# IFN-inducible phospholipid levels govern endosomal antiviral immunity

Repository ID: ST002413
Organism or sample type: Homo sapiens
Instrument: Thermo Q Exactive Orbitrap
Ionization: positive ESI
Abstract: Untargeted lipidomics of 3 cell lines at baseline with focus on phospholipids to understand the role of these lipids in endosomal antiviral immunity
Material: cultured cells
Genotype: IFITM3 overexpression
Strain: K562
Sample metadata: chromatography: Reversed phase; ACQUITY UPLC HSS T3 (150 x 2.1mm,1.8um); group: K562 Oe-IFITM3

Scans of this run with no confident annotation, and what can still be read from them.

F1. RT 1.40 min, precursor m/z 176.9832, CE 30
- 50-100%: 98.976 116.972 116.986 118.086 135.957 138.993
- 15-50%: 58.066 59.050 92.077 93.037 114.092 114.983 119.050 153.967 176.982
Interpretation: No confident formula. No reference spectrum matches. The spectrum may be mixed.

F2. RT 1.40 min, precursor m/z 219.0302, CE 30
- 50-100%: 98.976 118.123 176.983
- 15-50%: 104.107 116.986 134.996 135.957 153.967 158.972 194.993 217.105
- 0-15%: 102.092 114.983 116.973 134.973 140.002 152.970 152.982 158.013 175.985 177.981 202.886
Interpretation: Neutral losses: C3H6 to 176.983. No confident formula. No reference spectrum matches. The spectrum may be mixed.

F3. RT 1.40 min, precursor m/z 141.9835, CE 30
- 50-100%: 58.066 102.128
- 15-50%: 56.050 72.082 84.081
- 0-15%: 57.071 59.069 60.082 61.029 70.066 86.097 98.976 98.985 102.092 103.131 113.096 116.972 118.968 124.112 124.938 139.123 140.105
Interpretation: No confident formula. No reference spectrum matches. The spectrum may be mixed.

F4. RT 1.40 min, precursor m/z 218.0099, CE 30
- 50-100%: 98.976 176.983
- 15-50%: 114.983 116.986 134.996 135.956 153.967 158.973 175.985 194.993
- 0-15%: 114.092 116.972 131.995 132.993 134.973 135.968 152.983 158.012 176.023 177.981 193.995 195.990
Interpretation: Reads as inorganic or metal-containing ion. Estimated probability 0.80. The spectrum may be mixed.

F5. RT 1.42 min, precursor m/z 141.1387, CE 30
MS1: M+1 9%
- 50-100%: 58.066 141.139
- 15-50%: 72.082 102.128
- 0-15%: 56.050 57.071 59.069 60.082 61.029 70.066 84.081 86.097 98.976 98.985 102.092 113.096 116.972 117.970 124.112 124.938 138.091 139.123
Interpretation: Ion C8H17N2+, likely [M+H]+ of C8H16N2; structure open. Estimated probability 0.72.
Peak formulas, by exact mass: 56.050 C3H6N+ (loss of C5H11N); 57.071 C4H9+ (loss of C4H8N2); 58.066 C3H8N+ (loss of C5H9N); 60.082 C3H10N+ (loss of C5H7N); 70.066 C4H8N+ (loss of C4H9N); 72.082 C4H10N+ (loss of C4H7N); 84.081 C5H10N+ (loss of C3H7N); 86.097 C5H12N+ (loss of C3H5N); 102.128 C6H16N+ (loss of C2HN); 124.112 C8H14N+ (loss of NH3); 141.139 C8H17N2+ (precursor)

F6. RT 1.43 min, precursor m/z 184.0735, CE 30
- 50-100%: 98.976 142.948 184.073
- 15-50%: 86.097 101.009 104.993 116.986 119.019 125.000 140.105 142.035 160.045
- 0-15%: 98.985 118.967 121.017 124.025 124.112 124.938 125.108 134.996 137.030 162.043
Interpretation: Ion formula C5H15NO4P+; adduct and structure open. A better scan would help confirm this. Some main peaks are unassigned, so the spectrum may be mixed. The spectrum may be mixed.

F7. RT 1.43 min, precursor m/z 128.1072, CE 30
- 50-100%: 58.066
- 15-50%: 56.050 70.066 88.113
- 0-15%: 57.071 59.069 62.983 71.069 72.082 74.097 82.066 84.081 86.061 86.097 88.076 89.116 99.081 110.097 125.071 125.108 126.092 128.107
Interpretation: Ion C7H14NO+, likely [M+H]+ of C7H13NO; structure open. Estimated probability 0.86. The spectrum may be mixed.
Peak formulas, by exact mass: 56.050 C3H6N+ (loss of C4H8O); 58.066 C3H8N+ (loss of C4H6O); 70.066 C4H8N+ (loss of C3H6O); 72.082 C4H10N+ (loss of C3H4O); 86.097 C5H12N+ (loss of C2H2O); 99.081 C6H11O+ (loss of CH3N); 110.097 C7H12N+ (loss of H2O); 128.107 C7H14NO+ (precursor)

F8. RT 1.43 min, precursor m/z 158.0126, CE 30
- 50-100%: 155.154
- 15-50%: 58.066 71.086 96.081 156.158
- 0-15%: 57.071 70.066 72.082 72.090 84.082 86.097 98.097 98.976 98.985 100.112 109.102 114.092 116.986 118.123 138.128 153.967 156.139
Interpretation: No confident formula. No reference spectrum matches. The spectrum may be mixed.

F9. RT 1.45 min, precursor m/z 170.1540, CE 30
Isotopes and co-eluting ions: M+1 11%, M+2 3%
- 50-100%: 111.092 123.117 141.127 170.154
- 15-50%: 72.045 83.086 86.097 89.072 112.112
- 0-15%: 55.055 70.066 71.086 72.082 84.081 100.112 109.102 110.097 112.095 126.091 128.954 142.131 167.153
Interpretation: Ion C10H20NO+, likely [M+H]+ of C10H19NO; structure open. Estimated probability 0.81.
Peak formulas, by exact mass: 55.055 C4H7+; 70.066 C4H8N+; 71.086 C5H11+ (loss of C5H9NO); 72.045 C3H6NO+ (loss of C7H14); 72.082 C4H10N+ (loss of C6H10O); 83.086 C6H11+ (loss of C4H9NO); 84.081 C5H10N+ (loss of C5H10O); 86.097 C5H12N+ (loss of C5H8O); 100.112 C6H14N+ (loss of C4H6O); 109.102 C8H13+ (loss of C2H7NO); 110.097 C7H12N+ (loss of C3H8O); 112.112 C7H14N+ (loss of C3H6O); 123.117 C9H15+ (loss of CH5NO); 126.091 C7H12NO+ (loss of C3H8); 141.127 C9H17O+ (loss of CH3N); 170.154 C10H20NO+ (precursor)

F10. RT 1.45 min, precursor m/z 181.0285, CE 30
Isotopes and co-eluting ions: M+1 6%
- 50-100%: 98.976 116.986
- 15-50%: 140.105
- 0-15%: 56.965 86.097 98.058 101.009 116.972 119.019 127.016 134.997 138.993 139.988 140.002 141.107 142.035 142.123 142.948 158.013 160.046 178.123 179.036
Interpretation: Probably not a sample metabolite as such: calcium adduct ion, CaC6H9N2O2+. Estimated probability 0.68.

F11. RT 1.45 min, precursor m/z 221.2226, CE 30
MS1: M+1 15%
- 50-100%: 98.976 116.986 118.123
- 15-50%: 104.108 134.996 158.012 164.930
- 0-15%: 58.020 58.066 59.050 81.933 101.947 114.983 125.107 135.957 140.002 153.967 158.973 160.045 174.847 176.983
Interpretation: Low-mass fragments fit 118.123 C6H16NO+, 104.108 C5H14NO+. Commonly read as 104.108 (choline), though other structures fit. No confident formula. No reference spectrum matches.

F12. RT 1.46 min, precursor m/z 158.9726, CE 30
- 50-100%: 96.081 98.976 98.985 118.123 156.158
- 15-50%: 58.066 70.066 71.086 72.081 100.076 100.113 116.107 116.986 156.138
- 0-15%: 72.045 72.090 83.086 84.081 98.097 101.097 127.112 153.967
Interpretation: No confident formula. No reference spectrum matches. The spectrum may be mixed.

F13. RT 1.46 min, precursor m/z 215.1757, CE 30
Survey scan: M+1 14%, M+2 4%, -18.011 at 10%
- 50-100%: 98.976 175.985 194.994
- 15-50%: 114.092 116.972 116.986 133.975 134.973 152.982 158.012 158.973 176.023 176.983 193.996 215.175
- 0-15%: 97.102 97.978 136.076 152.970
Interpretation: Low-mass fragments fit 114.092 C6H12NO+, 97.102 C7H13+. No confident formula. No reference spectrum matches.

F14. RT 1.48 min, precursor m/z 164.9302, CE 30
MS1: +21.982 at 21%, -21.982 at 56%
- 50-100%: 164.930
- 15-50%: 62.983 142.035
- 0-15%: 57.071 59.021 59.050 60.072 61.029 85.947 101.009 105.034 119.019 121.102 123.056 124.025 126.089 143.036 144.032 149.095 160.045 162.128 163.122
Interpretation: No confident formula. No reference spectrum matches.

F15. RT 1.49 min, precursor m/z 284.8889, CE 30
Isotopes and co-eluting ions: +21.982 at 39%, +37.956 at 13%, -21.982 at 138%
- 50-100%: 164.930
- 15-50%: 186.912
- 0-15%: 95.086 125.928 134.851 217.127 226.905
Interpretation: Reads as inorganic or metal-containing ion. Estimated probability 0.80.

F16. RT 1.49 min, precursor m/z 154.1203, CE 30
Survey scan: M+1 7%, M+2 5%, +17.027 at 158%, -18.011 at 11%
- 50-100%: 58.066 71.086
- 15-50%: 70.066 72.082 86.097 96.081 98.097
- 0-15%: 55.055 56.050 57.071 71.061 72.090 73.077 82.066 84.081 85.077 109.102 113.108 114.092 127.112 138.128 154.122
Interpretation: Ion C7H17NNaO+, likely [M+Na]+ of C7H17NO; structure open. Likely class: Organonitrogen compounds. Another ion of the same compound would help confirm this. Estimated probability 0.74.
Peak formulas, by exact mass: 57.071 C4H9+ (loss of C3H8NNaO); 58.066 C3H8N+ (loss of C4H9NaO); 70.066 C4H8N+ (loss of C3H9NaO); 71.086 C5H11+ (loss of C2H6NNaO); 72.082 C4H10N+ (loss of C3H7NaO); 84.081 C5H10N+ (loss of C2H7NaO); 86.097 C5H12N+ (loss of C2H5NaO); 98.097 C6H12N+ (loss of CH5NaO); 154.122 C7H17NNaO+ (precursor)

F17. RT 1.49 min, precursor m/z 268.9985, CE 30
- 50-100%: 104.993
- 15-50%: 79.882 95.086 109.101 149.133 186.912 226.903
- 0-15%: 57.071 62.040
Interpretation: Probably not a sample metabolite as such: salt cluster ion, C6H9O6Na4+. A better scan would help confirm this. Estimated probability 0.95. The spectrum may be mixed.

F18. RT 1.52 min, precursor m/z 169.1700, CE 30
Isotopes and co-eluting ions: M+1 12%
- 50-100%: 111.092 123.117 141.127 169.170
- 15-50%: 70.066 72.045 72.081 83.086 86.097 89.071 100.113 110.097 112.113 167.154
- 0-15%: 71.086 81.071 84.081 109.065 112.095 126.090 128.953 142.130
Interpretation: Tentative composition C10H21N2+. Estimated probability 0.56.
Peak formulas, by exact mass: 70.066 C4H8N+ (loss of C6H13N); 71.086 C5H11+ (loss of C5H10N2); 72.081 C4H10N+ (loss of C6H11N); 81.071 C6H9+ (loss of C4H12N2); 83.086 C6H11+ (loss of C4H10N2); 84.081 C5H10N+ (loss of C5H11N); 86.097 C5H12N+ (loss of C5H9N); 100.113 C6H14N+ (loss of C4H7N); 110.097 C7H12N+ (loss of C3H9N); 111.092 C6H11N2+ (loss of C4H10); 112.113 C7H14N+ (loss of C3H7N); 123.117 C9H15+ (loss of CH6N2); 169.170 C10H21N2+ (precursor)

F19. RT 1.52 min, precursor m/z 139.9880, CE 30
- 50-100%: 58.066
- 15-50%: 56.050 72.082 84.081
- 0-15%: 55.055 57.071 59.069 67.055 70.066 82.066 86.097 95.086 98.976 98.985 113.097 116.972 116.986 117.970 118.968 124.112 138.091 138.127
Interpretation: No confident formula. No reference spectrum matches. The spectrum may be mixed.

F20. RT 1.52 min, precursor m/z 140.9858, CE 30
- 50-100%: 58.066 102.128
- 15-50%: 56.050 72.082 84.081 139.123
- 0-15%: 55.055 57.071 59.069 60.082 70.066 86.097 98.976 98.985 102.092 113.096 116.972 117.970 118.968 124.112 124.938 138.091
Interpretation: No confident formula. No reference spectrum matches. The spectrum may be mixed.

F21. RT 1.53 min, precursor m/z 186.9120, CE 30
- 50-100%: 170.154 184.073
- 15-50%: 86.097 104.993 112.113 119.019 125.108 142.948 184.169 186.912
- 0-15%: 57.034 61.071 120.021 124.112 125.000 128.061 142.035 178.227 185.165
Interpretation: No confident formula. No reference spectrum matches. The spectrum may be mixed.

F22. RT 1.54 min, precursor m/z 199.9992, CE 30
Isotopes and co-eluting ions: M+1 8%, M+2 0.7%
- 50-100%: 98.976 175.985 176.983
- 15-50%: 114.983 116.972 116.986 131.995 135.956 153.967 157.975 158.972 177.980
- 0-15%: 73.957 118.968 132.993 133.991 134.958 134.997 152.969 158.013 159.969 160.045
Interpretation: Reads as inorganic or metal-containing ion. Estimated probability 0.80.
